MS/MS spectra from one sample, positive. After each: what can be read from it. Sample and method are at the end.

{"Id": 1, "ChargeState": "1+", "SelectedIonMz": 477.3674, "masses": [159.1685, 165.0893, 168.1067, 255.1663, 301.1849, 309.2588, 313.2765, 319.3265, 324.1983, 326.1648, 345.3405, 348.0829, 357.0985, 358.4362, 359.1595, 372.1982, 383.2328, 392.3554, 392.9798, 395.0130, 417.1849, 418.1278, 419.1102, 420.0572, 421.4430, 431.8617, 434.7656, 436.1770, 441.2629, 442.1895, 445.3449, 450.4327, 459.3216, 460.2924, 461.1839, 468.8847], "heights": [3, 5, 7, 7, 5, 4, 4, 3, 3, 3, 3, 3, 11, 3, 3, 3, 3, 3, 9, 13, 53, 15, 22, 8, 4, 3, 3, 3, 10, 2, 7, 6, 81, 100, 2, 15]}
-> Best ion formula, uncertain: C28H49N2O4+. A better scan would help confirm this. Much of the strong signal is not assigned to this ion. tR 13.2 min.

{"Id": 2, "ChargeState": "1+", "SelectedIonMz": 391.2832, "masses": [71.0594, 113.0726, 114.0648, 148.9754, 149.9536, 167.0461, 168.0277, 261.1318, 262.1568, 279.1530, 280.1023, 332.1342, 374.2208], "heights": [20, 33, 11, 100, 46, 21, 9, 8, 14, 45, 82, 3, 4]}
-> Best ion formula, uncertain: C24H39O4+. A better scan would help confirm this. Much of the strong signal is not assigned to this ion. tR 13.4 min.

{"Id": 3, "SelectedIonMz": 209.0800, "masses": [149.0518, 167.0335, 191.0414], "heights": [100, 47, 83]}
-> Best ion formula, uncertain: C11H13O4+. A better scan would help confirm this. Much of the strong signal is not assigned to this ion. tR 13.4 min.

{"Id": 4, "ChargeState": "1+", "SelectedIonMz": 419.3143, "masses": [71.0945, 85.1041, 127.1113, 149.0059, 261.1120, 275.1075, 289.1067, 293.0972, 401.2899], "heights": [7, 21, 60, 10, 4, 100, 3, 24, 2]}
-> Ion formula C26H43O4+; adduct and structure open. A better scan would help confirm this. Much of the strong signal is not assigned to this ion. tR 13.6 min.

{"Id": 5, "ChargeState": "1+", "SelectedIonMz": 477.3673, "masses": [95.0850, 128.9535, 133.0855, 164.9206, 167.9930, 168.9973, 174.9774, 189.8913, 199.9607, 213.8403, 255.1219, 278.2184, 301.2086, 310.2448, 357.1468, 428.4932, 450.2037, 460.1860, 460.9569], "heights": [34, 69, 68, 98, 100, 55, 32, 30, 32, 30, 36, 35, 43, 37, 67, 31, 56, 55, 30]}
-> Best ion formula, uncertain: C28H49N2O4+. A better scan would help confirm this. tR 13.6 min.

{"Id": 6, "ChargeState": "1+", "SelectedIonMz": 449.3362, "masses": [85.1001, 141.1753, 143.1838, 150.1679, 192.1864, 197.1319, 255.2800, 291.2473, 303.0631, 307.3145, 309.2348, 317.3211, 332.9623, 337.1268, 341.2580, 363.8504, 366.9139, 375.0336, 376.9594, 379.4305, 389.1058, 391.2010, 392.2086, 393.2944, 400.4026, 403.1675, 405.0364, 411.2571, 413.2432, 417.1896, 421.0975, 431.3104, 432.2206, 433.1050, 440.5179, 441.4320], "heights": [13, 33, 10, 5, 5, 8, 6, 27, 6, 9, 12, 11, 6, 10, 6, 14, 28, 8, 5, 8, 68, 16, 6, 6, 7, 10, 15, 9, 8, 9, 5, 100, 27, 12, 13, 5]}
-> Best ion formula, uncertain: C26H45N2O4+. A better scan would help confirm this. Much of the strong signal is not assigned to this ion. tR 13.7 min.

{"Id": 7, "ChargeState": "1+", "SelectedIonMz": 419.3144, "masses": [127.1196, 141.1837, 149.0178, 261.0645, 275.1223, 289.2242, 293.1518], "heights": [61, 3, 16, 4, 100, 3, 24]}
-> Ion formula C26H43O4+; adduct and structure open. A better scan would help confirm this. Much of the strong signal is not assigned to this ion. tR 13.8 min.

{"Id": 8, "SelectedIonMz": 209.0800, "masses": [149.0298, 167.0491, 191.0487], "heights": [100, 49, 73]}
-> Best ion formula, uncertain: C11H13O4+. Much of the strong signal is not assigned to this ion. tR 13.9 min.

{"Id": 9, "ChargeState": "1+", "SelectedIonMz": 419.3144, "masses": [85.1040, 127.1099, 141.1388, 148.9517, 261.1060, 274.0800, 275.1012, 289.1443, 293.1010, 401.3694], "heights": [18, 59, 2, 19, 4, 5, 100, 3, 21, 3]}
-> Ion formula C26H43O4+; adduct and structure open. A better scan would help confirm this. Much of the strong signal is not assigned to this ion. tR 13.9 min.

{"Id": 10, "ChargeState": "1+", "SelectedIonMz": 535.4709, "masses": [93.0694, 95.0852, 97.0645, 97.1008, 99.0809, 107.0852, 109.1009, 111.0802, 111.1166, 113.0957, 121.1010, 123.1166, 125.0957, 125.1328, 127.1118, 128.9532, 135.1167, 137.1326, 139.1114, 149.1323, 151.1480, 153.1265, 165.1645, 191.1792, 209.1897, 235.2411, 238.9846, 253.2519, 256.9636, 264.9648, 282.9708, 409.1220, 535.4711], "heights": [5, 31, 2, 16, 1, 6, 32, 2, 9, 1, 24, 14, 1, 1, 1, 1, 20, 4, 1, 6, 2, 2, 1, 12, 20, 2, 2, 9, 1, 1, 1, 1, 100], "ann": ["C7H9+", "C7H11+", "C6H9O+", "C7H13+", "", "C8H11+", "C8H13+", "C7H11O+", "C8H15+", "", "C9H13+", "C9H15+", "", "", "", "", "C10H15+", "C10H17+", "", "C11H17+", "C11H19+", "C10H17O+", "", "C14H23+", "C14H25O+", "C17H31+", "", "C17H33O+", "", "", "", "", "precursor"]}
-> Best ion formula, uncertain: C34H63O4+. tR 14.0 min.

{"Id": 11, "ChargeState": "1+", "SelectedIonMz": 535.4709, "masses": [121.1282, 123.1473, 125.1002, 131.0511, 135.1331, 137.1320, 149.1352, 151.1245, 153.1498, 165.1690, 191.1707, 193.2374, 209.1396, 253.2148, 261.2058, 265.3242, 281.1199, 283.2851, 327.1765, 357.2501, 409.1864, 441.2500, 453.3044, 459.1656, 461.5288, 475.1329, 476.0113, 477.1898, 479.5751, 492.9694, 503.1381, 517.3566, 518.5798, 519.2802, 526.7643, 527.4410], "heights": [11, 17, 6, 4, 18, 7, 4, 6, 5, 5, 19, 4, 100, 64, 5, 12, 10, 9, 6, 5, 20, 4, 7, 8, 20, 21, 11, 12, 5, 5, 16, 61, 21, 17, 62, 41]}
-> Ion formula C34H63O4+; adduct and structure open. A better scan would help confirm this. tR 14.0 min.

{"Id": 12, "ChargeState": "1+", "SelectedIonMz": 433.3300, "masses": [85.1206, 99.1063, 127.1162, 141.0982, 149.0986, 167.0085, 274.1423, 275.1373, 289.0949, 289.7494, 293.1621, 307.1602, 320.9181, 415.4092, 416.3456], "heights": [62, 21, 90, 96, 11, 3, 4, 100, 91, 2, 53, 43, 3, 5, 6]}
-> Best ion formula, uncertain: C27H45O4+. A better scan would help confirm this. Much of the strong signal is not assigned to this ion. tR 14.1 min.

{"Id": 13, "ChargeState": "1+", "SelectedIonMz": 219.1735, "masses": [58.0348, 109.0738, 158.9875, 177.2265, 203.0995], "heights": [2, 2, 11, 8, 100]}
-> Best ion formula, uncertain: C15H23O+. Much of the strong signal is not assigned to this ion. tR 14.1 min.

{"Id": 14, "ChargeState": "1+", "SelectedIonMz": 806.5049, "masses": [152.0064, 219.1740, 241.1559, 370.1730, 371.1763, 588.3401, 589.3429, 806.5070], "heights": [7, 5, 5, 25, 1, 17, 1, 100], "ann": ["C3H3N3NaO3+", "C15H23O+", "C15H22NaO+", "C18H25N3NaO4+", "", "", "", "precursor"]}
-> [M+Na]+ of C48H69N3O6; a weak lead is CC(C)Cc1cc(Cn2c(=O)n(Cc3cc(CC(C)C)c(O)c(C(C)(C)C)c3)c(=O)n(Cc3cc(CC(C)C)c(O)c(C(C)(C)C)c3)c2=O)cc(C(C)(C)C)c1O or something close to it. tR 14.1 min.
Possible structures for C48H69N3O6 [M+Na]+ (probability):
  0.30 Irganox 3114, CC(C)(C)c1cc(Cn2c(=O)n(Cc3cc(C(C)(C)C)c(O)c(C(C)(C)C)c3)c(=O)n(Cc3cc(C(C)(C)C)c(O)c(C(C)(C)C)c3)c2=O)cc(C(C)(C)C)c1O
  0.03 CC(C)Cc1cc(Cn2c(=O)n(Cc3cc(CC(C)C)c(O)c(C(C)(C)C)c3)c(=O)n(Cc3cc(CC(C)C)c(O)c(C(C)(C)C)c3)c2=O)cc(C(C)(C)C)c1O
  0.67 something else

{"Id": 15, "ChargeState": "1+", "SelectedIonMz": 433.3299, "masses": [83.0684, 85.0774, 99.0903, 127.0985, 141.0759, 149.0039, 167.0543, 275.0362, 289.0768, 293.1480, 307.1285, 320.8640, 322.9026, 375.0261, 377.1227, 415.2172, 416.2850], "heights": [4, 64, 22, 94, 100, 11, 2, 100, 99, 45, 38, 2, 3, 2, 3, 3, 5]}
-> Best ion formula, uncertain: C27H45O4+. A better scan would help confirm this. Much of the strong signal is not assigned to this ion. tR 14.2 min.

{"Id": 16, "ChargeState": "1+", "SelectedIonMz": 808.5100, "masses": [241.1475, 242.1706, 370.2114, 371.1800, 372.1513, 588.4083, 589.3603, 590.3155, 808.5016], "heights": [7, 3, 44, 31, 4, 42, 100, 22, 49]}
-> Best ion formula, uncertain: C48H69N3NaO6+. The selected precursor is its M+2 isotope peak. tR 14.2 min.

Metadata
Sample origin: Homo sapiens
Instrument: LTQ Velos ETD
Sample: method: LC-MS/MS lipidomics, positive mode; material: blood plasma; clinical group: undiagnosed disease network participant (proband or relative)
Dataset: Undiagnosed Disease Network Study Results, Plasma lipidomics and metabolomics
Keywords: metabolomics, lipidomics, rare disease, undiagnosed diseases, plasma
